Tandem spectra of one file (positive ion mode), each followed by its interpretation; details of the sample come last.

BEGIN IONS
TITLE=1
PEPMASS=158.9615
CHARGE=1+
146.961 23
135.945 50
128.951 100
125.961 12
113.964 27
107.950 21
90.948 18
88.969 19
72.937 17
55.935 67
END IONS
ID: Reads as inorganic or metal-containing ion. Retention 516 s.

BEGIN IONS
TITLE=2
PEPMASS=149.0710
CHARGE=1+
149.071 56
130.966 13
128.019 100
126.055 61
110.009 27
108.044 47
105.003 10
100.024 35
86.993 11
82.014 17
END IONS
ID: Ion formula probably C8H9N2O+. A better scan would help confirm this. Much of the strong signal is not assigned to this ion. Retention 516 s.

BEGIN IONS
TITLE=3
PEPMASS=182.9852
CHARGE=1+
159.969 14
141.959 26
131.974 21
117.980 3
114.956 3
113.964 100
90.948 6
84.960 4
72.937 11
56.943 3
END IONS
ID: Reads as inorganic or metal-containing ion. Retention 519 s.

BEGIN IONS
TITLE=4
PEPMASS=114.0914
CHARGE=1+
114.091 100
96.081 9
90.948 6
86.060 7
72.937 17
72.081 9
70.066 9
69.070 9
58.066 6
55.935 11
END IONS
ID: Ion C6H12NO+, likely [M+H]+ of C6H11NO; structure open. Retention 519 s.
Structure candidates, most likely first: Caprolactam, OC1=NCCCCC1 as [M+H]+, p=0.07; Leucine, CC(C)CC(N)C(=O)O as [M+H-H2O]+, p=0.05; 1-(azetidin-2-yl)cyclopropan-1-ol, OC1(C2CCN2)CC1 as [M+H]+, p=0.04; none of these, p=0.84
Peak assignments: 58.066 = C3H8N+ loss of C3H4O; 69.070 = C5H9+ loss of CH3NO; 70.066 = C4H8N+ loss of C2H4O; 72.081 = C4H10N+ loss of C2H2O; 86.060 = C4H8NO+ loss of C2H4; 96.081 = C6H10N+ loss of H2O; 114.091 = C6H12NO+ precursor

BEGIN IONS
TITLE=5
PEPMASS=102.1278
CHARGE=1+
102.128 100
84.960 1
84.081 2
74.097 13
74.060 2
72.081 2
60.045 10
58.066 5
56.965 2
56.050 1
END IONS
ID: Tentatively Triethylamine, CCN(CC)CC (C6H15N, [M+H]+). Class: Organonitrogen compounds. Retention 520 s.
Structure candidates for C6H15N [M+H]+, most likely first: Triethylamine, CCN(CC)CC, p=0.67; none of these, p=0.33
Peak assignments: 58.066 = C3H8N+ loss of C3H8; 72.081 = C4H10N+ loss of C2H6; 74.097 = C4H12N+ loss of C2H4; 102.128 = C6H16N+ precursor

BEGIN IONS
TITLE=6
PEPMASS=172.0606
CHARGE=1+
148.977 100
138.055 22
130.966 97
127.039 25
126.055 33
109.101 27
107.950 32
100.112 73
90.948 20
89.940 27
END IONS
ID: Ion formula probably C7H10NO4+. A better scan would help confirm this. Much of the strong signal is not assigned to this ion. Retention 522 s.

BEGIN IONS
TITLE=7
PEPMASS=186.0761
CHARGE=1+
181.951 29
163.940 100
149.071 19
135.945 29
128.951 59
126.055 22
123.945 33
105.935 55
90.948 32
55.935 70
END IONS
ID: Reads as inorganic or metal-containing ion. A better scan would help confirm this. Retention 522 s.

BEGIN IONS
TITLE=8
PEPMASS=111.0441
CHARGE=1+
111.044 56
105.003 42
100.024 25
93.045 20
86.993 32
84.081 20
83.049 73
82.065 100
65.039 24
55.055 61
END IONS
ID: Precursor loses CO to 83.049, CH2O2 to 65.039. By mass alone: 83.049 C5H7O+, 65.039 C5H5+, 55.055 C4H7+. Retention 524 s.

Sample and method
MS platform: Q Exactive
Run type: blank
Method: no injection blank
MassIVE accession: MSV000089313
